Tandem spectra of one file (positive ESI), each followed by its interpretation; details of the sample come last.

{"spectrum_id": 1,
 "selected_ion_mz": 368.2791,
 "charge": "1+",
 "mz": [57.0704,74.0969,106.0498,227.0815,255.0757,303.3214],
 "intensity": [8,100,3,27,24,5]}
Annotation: Ion formula probably C21H38NO4+. Observed at 5.2 min.
Assigned peaks: 74.0969: C4H12N+ | 57.0704: C4H9+

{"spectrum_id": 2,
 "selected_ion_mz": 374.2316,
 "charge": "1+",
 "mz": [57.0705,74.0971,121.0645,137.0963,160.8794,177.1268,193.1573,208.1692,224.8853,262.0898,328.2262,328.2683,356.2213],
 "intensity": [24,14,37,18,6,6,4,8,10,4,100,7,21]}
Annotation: Ion formula probably C22H32NO4+. Observed at 5.2 min.
Assigned peaks: 356.2213: C22H30NO3+ (loss of H2O) | 208.1692: C13H22NO+ | 177.1268: C12H17O+ | 137.0963: C9H13O+ | 121.0645: C8H9O+ | 74.0971: C4H12N+ | 57.0705: C4H9+

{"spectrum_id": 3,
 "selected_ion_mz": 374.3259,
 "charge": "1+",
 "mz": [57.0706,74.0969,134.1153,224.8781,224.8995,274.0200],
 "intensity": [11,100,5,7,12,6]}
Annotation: Ion formula probably C21H44NO4+. Observed at 5.4 min.
Assigned peaks: 74.0969: C4H12N+ | 57.0706: C4H9+
Ranked candidates for C21H40O4 [M+NH4]+: [(Z)-Octadec-9-Enyl] (2r)-2,3-Bis(Oxidanyl)propanoate, CCCCCCCCC=CCCCCCCCCOC(=O)C(O)CO, p=11% | none of these, p=89%

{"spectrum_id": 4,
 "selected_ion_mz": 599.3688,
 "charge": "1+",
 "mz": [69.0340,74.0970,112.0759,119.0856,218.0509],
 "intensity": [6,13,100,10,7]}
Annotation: Low-mass fragments fit 119.0856 C9H11+, 112.0759 C6H10NO+. No confident formula. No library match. Observed at 5.5 min.

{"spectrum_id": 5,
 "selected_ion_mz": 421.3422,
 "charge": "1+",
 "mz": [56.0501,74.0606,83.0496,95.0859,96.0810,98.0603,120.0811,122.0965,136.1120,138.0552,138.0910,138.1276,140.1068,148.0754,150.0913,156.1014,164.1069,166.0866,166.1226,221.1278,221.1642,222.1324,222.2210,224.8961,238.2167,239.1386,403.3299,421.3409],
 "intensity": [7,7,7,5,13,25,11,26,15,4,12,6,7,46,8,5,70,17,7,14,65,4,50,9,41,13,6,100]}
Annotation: Ion formula probably C25H45N2O3+. Observed at 5.5 min.
Assigned peaks: 421.3409: C25H45N2O3+ precursor | 239.1386: C12H19N2O3+ | 238.2167: C15H28NO+ | 222.2210: C15H28N+ | 221.1642: C13H21N2O+ | 221.1278: C12H17N2O2+ | 166.1226: C10H16NO+ | 166.0866: C9H12NO2+ | 164.1069: C10H14NO+ | 156.1014: C8H14NO2+ | 150.0913: C9H12NO+ | 148.0754: C9H10NO+ | 140.1068: C8H14NO+ | 138.1276: C9H16N+ | 138.0910: C8H12NO+ | 138.0552: C7H8NO2+ | 136.1120: C9H14N+ | 122.0965: C8H12N+ | 120.0811: C8H10N+ | 98.0603: C5H8NO+ | 96.0810: C6H10N+ | 95.0859: C7H11+ | 83.0496: C5H7O+ | 74.0606: C3H8NO+ | 56.0501: C3H6N+

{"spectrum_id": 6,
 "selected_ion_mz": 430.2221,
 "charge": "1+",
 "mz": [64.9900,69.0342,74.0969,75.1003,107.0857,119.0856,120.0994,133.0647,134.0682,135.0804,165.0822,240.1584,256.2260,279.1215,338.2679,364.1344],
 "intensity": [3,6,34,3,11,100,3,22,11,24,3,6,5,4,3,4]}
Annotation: Ion formula probably C24H32NO6+. Observed at 5.5 min.
Assigned peaks: 135.0804: C9H11O+ | 133.0647: C9H9O+ | 119.0856: C9H11+ | 107.0857: C8H11+ | 69.0342: C4H5O+

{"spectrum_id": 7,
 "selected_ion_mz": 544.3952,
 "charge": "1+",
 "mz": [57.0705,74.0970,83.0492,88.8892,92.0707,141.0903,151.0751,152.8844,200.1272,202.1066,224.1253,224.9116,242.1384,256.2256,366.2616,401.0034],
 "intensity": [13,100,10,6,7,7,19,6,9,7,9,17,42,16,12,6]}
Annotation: Low-mass fragments fit 92.0707 C3H10NO2+, 83.0492 C5H7O+. No confident formula. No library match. Observed at 5.5 min.

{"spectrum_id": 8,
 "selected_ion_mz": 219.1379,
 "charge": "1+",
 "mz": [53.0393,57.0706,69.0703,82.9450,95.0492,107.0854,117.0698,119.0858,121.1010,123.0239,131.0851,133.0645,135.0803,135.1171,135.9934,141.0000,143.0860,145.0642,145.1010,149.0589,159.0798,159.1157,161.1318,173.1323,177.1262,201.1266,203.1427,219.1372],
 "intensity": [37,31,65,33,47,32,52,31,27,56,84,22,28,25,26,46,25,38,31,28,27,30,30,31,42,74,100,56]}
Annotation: The ion is C14H19O2+. Observed at 5.5 min.
Assigned peaks: 219.1372: C14H19O2+ precursor | 201.1266: C14H17O+ (loss of H2O) | 173.1323: C13H17+ (loss of CH2O2) | 161.1318: C12H17+ (loss of C2H2O2) | 159.0798: C11H11O+ (loss of C3H8O) | 149.0589: C9H9O2+ (loss of C5H10) | 145.1010: C11H13+ (loss of C3H6O2) | 145.0642: C10H9O+ (loss of C4H10O) | 143.0860: C11H11+ (loss of C3H8O2) | 135.1171: C10H15+ (loss of C4H4O2) | 135.0803: C9H11O+ (loss of C5H8O) | 133.0645: C9H9O+ (loss of C5H10O) | 131.0851: C10H11+ (loss of C4H8O2) | 121.1010: C9H13+ (loss of C5H6O2) | 119.0858: C9H11+ | 117.0698: C9H9+ | 107.0854: C8H11+ | 95.0492: C6H7O+ | 69.0703: C5H9+ | 57.0706: C4H9+ | 53.0393: C4H5+

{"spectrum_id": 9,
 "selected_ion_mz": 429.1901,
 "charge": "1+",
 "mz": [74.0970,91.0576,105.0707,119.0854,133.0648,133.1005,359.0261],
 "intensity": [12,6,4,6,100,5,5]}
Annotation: Ion formula probably C24H29O7+. Observed at 5.5 min.
Assigned peaks: 133.1005: C10H13+ | 133.0648: C9H9O+ | 119.0854: C9H11+ | 105.0707: C8H9+

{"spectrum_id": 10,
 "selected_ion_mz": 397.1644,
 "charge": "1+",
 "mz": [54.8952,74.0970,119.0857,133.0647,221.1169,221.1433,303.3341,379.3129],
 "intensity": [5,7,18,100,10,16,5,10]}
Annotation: Ion formula probably C23H25O6+. Observed at 5.6 min.
Assigned peaks: 221.1169: C13H17O3+ | 133.0647: C9H9O+ | 119.0857: C9H11+

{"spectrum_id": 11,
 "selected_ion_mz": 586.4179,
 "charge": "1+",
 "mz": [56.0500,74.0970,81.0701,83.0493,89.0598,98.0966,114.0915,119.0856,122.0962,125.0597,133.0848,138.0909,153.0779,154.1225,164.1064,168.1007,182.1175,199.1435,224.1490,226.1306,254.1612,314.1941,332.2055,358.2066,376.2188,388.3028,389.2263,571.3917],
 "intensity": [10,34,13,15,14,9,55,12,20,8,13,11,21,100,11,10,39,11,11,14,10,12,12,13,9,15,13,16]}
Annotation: Low-mass fragments fit 154.1225 C9H16NO+, 125.0597 C7H9O2+, 122.0962 C8H12N+, 119.0856 C9H11+, 114.0915 C6H12NO+, 98.0966 C6H12N+, 89.0598 C4H9O2+, 83.0493 C5H7O+, 81.0701 C6H9+, 56.0500 C3H6N+. No confident formula. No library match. Observed at 5.6 min.

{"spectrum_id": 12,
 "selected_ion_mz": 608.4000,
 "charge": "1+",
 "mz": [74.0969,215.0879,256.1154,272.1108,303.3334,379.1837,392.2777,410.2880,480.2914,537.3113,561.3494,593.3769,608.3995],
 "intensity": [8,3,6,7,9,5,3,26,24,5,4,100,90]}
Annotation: Low-mass fragments fit 74.0969 C4H12N+. Tentative formulas, best first: C30H58NO11+, score 0.15. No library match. Observed at 5.6 min.

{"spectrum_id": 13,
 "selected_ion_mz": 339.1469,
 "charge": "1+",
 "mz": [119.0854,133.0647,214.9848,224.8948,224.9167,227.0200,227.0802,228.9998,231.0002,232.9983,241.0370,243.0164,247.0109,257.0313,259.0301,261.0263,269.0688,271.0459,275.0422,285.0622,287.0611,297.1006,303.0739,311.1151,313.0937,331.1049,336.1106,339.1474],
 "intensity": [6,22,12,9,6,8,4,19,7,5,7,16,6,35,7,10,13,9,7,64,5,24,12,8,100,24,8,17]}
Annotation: Losses from the precursor: C3H6 to 297.1006. Low-mass fragments fit 119.0854 C9H11+. No confident formula. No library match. Observed at 5.6 min.

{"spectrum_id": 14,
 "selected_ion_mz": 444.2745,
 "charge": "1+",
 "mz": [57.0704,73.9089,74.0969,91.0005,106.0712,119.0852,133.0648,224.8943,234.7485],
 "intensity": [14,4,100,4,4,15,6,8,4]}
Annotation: Low-mass fragments fit 119.0852 C9H11+, 57.0704 C4H9+. No confident formula. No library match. Observed at 5.7 min.

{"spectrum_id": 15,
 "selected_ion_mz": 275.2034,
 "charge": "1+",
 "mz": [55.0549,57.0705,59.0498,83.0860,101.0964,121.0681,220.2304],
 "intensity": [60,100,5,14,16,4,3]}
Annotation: Low-mass fragments fit 101.0964 C6H13O+, 83.0860 C6H11+. No confident formula. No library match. Observed at 5.7 min.

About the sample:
Organism or sample type: Bacillus subtilis
Mass spectrometer: Q Exactive HF
Study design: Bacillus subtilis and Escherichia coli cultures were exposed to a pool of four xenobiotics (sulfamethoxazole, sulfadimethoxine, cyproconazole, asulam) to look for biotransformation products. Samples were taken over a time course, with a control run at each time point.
Preparation in this study: Bacterial cultures with pooled xenobiotics sampled at several time points; LC-MS/MS on a Q Exactive HF.
Time: time point 0
Method: Q Exactive HF
Dataset: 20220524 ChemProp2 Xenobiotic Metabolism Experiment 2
